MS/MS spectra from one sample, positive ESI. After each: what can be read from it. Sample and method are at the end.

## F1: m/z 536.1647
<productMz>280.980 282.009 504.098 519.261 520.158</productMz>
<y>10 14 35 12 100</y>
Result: Likely siloxane background ion. This scan alone may not settle the call. (p = 0.93). RT 26.0 min.

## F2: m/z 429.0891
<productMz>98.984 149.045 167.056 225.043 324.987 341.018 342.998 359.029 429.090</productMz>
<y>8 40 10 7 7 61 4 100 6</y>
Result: Likely siloxane background ion. (p = 0.95). RT 25.5 min.

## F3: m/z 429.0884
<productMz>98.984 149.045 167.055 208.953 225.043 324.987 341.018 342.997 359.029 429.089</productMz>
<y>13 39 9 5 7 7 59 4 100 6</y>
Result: Likely siloxane background ion. (p = 0.95). RT 26.5 min.

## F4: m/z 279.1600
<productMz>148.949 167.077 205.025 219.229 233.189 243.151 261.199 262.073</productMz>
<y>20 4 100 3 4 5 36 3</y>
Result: The ion is C16H23O4+. This scan alone may not settle the call. Some main peaks are unassigned, so the spectrum may be mixed. RT 27.0 min.

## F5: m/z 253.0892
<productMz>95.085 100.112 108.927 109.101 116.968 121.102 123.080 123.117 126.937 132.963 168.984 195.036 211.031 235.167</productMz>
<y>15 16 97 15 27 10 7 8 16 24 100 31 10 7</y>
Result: Low-mass fragments fit 123.117 C9H15+, 121.102 C9H13+, 109.101 C8H13+, 95.085 C7H11+. RT 25.6 min.

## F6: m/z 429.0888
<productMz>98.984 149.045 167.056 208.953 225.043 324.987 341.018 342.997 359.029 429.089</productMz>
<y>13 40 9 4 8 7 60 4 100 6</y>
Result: Likely siloxane background ion. (p = 0.95). RT 27.6 min.

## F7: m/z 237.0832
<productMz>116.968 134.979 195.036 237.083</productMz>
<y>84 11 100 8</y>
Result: Likely calcium adduct ion: CaC8H21O3S+. (p = 0.93). RT 26.2 min.

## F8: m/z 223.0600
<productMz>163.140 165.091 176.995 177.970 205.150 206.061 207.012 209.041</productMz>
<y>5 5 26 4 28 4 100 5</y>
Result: Likely siloxane background ion. This scan alone may not settle the call. (p = 0.93). RT 26.1 min.

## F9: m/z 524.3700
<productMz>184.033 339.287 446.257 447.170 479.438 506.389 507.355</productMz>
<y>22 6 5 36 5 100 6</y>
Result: Ion formula probably C26H55NO7P+. This scan alone may not settle the call. Some main peaks are unassigned, so the spectrum may be mixed. RT 26.0 min.

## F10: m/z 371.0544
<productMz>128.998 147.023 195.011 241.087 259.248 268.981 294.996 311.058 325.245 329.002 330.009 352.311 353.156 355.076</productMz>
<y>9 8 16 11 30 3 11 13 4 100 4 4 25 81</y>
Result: Likely metal adduct ion. This scan alone may not settle the call. (p = 0.76). RT 26.6 min.

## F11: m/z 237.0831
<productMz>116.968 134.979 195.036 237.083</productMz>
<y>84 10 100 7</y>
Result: Likely calcium adduct ion: CaC8H21O3S+. (p = 0.93). RT 27.3 min.

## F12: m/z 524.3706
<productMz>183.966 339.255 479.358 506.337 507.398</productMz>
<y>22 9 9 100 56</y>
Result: Ion formula probably C26H55NO7P+. Likely class: Glycerophospholipids. (p = 0.71). RT 27.1 min.

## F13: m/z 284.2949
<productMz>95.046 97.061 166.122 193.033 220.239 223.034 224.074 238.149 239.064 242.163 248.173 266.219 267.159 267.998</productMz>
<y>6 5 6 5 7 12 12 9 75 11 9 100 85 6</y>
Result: Ion formula probably C18H38NO+. Some main peaks are unassigned, so the spectrum may be mixed. RT 25.7 min.

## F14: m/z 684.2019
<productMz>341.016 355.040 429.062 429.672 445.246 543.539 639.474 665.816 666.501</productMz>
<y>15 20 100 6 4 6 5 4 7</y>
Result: Likely siloxane background ion. This scan alone may not settle the call. (p = 0.93). RT 27.1 min.

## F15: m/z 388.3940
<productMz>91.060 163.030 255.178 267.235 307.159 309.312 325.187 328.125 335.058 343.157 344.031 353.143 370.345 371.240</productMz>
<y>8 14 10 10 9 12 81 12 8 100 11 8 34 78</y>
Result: The ion is C27H50N+. This scan alone may not settle the call. RT 27.4 min.

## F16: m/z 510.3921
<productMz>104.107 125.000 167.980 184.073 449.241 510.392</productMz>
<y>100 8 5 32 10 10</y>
<ion>"C5H14NO+" "C2H6O4P+" "" "C5H15NO4P+" "" "C26H57NO6P+ precursor"</ion>
Result: Likely the lipid LPC O-18:0 (C26H56NO6P, [M+H]+). (p = 0.75). RT 25.5 min.

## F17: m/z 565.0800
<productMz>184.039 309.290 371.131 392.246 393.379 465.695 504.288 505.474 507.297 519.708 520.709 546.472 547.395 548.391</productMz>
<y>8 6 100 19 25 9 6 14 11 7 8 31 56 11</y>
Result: Ion formula probably C16H27N2O16P2+. This scan alone may not settle the call. Some main peaks are unassigned, so the spectrum may be mixed. RT 26.2 min.

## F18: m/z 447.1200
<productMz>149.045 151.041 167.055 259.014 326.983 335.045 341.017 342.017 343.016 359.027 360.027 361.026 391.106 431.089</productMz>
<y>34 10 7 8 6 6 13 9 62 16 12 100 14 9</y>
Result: Unknown. RT 25.7 min.

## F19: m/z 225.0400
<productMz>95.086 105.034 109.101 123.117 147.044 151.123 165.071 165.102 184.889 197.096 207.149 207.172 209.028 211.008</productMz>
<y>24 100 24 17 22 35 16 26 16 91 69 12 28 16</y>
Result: Not annotated. RT 26.2 min.

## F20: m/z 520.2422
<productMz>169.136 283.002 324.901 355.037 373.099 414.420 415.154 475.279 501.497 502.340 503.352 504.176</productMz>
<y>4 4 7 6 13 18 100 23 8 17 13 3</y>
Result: Likely siloxane background ion. This scan alone may not settle the call. (p = 0.93). RT 27.1 min.

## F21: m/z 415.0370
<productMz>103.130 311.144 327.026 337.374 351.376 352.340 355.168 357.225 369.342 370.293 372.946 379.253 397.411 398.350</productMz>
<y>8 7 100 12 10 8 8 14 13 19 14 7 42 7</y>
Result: Likely inorganic or metal-containing ion. This scan alone may not settle the call. (p = 0.78). RT 27.4 min.

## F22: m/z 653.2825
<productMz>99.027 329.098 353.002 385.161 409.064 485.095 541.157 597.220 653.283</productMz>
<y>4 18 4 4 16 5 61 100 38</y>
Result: Ranked ion formulas (unconfirmed): C36H42N2NaO8+ (score 0.17, explains 95%). Neutral losses: C4H8 to 597.220. RT 26.3 min.

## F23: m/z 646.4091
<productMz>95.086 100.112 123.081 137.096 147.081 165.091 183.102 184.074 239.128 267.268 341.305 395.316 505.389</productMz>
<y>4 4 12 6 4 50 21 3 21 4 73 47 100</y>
<ion>"C7H11+" "C6H14N+" "C8H11O+" "C9H13O+" "" "C10H13O2+" "C10H15O3+" "" "C13H19O4+" "C18H35O+" "C21H41O3+" "C24H43O4+" "C31H53O5+"</ion>
Result: Ion formula probably C33H61NO9P+. (p = 0.77). RT 25.4 min.

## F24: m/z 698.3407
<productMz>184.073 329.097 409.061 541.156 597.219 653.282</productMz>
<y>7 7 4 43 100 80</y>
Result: Ranked ion formulas (unconfirmed): C34H52NO14+ (score 0.10, explains 74%). Neutral losses: C2H7N to 653.282. RT 26.3 min.

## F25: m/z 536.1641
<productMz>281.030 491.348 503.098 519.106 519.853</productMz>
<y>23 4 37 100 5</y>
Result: Likely siloxane background ion. This scan alone may not settle the call. (p = 0.93). RT 26.6 min.

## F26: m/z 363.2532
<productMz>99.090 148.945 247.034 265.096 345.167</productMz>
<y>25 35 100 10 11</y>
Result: The ion is C22H35O4+. This scan alone may not settle the call. Some main peaks are unassigned, so the spectrum may be mixed. RT 25.7 min.

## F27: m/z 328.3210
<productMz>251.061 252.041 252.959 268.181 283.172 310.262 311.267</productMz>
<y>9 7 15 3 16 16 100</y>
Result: The ion is C20H42NO2+. Some main peaks are unassigned, so the spectrum may be mixed. RT 26.6 min.

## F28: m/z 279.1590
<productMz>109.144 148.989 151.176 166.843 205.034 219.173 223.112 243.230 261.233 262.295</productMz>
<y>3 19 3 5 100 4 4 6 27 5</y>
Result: The ion is C16H23O4+. This scan alone may not settle the call. Some main peaks are unassigned, so the spectrum may be mixed. RT 26.0 min.

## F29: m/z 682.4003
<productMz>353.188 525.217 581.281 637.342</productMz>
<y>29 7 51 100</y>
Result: Neutral losses: C2H7N to 637.342. RT 25.3 min.

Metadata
Organism: Mus musculus
Mass spectrometer: LTQ Orbitrap Velos
Preparation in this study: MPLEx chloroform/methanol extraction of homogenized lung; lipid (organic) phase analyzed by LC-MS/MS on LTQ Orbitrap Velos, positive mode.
Material: lung
Time: 4 days
Method: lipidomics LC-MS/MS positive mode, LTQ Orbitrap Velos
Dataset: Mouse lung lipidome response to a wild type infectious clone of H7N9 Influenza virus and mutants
